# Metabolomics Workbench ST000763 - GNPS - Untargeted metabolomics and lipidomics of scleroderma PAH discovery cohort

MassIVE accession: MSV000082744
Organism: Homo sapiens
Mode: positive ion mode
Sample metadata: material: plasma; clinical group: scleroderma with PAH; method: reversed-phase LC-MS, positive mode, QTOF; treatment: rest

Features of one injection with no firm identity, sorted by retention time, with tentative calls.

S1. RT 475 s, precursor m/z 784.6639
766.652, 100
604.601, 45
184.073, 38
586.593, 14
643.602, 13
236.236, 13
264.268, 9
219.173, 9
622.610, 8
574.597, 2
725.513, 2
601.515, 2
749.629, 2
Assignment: Mass differences fit H2O to 766.652, C6H12O6 to 604.601. Formula: undetermined. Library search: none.

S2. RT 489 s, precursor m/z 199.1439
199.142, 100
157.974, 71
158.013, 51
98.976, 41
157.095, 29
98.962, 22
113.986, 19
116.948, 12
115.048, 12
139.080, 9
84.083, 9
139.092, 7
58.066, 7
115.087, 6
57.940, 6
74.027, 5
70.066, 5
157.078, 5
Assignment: Small ions: 115.087 C5H11N2O+, 70.066 C4H8N+, 58.066 C3H8N+. Formula: undetermined. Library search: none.

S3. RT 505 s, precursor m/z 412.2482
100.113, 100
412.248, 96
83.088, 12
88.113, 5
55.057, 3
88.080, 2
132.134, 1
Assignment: Small ions: 100.113 C6H14N+. Ranked ion formulas (unconfirmed): C25H34NO4+, score 0.46. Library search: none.

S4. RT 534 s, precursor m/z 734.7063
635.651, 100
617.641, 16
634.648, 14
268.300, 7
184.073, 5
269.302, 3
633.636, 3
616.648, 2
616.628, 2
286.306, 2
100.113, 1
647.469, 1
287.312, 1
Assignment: Ranked ion formulas (unconfirmed): C47H92NO4+, score 0.20. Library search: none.

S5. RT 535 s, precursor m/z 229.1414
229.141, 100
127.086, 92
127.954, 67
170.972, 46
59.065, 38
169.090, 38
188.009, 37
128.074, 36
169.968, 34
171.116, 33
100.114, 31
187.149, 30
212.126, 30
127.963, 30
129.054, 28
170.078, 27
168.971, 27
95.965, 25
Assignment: Formula: undetermined. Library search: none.

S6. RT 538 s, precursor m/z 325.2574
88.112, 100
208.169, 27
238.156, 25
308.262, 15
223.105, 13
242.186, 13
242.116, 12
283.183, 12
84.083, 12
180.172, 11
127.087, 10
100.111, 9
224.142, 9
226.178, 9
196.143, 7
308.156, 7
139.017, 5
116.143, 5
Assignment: Small ions: 100.111 C6H14N+, 88.112 C5H14N+. Formula: undetermined. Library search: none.

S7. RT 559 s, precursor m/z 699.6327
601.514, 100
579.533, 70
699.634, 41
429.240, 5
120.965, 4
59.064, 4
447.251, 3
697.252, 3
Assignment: Likely inorganic or metal-containing ion. (p = 0.80)

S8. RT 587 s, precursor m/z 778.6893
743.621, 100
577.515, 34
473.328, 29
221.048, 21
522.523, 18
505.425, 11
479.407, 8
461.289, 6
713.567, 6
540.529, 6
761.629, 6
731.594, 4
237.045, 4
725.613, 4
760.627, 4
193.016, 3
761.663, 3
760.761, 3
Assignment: Ion formula probably C48H92NO6+. This scan alone may not settle the call.

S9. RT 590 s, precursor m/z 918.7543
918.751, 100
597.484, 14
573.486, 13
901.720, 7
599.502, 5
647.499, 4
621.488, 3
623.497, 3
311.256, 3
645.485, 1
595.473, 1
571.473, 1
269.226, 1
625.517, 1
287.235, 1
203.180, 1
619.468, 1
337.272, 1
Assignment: The ion is C59H100NO6+.

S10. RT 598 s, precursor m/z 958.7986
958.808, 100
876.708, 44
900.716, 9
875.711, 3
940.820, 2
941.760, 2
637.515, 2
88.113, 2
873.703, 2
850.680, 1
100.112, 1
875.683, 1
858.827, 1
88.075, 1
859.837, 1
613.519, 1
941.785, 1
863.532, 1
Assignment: Ion formula probably C57H109NNaO8+. This ion alone may not settle the call.

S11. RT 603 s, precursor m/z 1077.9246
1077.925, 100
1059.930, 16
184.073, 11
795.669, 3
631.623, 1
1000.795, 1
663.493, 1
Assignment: Ion formula probably C65H126N2O7P+.

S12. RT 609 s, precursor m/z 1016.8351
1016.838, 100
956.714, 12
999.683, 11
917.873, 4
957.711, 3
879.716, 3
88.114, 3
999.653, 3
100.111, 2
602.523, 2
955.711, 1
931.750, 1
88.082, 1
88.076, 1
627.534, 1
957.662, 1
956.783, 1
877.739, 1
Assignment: Small ions: 100.111 C6H14N+, 88.076 C4H10NO+. Formula: undetermined. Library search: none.

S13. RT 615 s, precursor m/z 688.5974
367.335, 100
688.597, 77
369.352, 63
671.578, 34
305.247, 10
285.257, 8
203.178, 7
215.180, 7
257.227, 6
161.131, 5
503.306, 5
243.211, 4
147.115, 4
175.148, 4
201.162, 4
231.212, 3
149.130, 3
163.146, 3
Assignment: Formula: undetermined. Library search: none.

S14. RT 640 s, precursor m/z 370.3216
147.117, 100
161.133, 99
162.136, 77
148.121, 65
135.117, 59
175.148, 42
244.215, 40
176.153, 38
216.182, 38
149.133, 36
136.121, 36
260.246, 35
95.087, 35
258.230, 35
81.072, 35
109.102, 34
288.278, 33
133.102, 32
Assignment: Small ions: 161.133 C12H17+, 149.133 C11H17+, 147.117 C11H15+, 135.117 C10H15+, 133.102 C10H13+, 109.102 C8H13+. Formula: undetermined. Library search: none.

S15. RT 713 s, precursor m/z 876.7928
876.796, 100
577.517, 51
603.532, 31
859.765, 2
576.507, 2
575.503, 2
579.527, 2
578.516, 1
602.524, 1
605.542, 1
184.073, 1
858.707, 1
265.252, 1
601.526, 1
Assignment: Ion formula probably C55H104NO6+.

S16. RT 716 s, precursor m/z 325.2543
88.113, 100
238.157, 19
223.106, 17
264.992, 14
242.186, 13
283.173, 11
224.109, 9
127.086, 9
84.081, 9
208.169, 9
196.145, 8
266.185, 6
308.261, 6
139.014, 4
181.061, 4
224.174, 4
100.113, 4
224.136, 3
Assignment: Small ions: 88.113 C5H14N+, 84.081 C5H10N+. Formula: undetermined. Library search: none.

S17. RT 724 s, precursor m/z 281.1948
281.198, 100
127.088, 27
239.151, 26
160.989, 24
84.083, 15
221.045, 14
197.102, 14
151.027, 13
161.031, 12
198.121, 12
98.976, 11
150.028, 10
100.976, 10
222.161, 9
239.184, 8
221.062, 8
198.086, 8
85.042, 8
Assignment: Mass differences fit C2H2O to 239.184. Small ions: 127.088 C6H11N2O+. Formula: undetermined. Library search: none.

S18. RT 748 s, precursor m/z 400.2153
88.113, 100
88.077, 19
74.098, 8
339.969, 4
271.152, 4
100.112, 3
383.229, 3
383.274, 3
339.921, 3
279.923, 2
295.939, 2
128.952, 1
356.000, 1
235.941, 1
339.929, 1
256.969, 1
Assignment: Small ions: 88.113 C5H14N+, 88.077 C4H10NO+. Ranked ion formulas (unconfirmed): C20H34NO5S+, score 0.29. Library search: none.

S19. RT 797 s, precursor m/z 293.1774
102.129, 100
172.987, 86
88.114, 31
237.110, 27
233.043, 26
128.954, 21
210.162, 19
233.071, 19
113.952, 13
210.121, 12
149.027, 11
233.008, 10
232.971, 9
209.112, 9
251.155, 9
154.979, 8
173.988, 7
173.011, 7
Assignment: Small ions: 102.129 C6H16N+. Formula: undetermined. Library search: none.

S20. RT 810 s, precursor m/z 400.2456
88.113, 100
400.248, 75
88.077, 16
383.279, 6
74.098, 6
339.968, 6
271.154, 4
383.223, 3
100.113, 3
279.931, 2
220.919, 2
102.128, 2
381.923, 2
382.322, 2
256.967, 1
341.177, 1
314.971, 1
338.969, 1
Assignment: Ranked ion formulas (unconfirmed): C17H39NO7P+, score 0.64; C24H34NO4+, score 0.20; C19H34N3O6+, score 0.12. If C17H39NO7P+: main product ions: 88.113 C5H14N+, 88.077 C4H10NO+. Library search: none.

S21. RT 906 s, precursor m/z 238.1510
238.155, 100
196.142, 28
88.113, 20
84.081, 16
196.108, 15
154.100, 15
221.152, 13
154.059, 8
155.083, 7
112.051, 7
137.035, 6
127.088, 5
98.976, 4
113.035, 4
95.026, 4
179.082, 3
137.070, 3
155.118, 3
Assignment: Mass differences fit C2H2O to 196.142. Formula: undetermined. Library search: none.

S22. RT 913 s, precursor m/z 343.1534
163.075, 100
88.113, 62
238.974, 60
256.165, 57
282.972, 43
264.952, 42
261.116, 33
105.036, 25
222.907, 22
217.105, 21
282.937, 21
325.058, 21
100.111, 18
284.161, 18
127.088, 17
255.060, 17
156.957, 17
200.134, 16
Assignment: Small ions: 100.111 C6H14N+, 88.113 C5H14N+. Formula: undetermined. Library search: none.

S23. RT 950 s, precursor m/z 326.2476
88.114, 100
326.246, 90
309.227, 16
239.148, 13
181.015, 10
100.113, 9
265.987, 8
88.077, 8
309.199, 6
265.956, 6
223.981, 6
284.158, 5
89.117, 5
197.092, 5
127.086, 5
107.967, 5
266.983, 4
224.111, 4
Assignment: Small ions: 100.113 C6H14N+, 88.077 C4H10NO+. Formula: undetermined. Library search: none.

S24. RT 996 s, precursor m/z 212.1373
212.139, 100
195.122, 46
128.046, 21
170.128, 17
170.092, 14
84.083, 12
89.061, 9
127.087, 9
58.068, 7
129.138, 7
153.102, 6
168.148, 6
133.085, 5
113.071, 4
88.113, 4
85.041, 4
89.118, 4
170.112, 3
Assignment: Mass differences fit C2H2O to 170.128, C3H6 to 170.092, CO2 to 168.148. Small ions: 88.113 C5H14N+. Formula: undetermined. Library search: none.

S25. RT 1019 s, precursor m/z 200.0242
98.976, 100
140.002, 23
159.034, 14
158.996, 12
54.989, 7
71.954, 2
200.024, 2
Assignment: Probably not a sample metabolite as such: calcium adduct ion, CaC6H10NO4+. (p = 0.80)
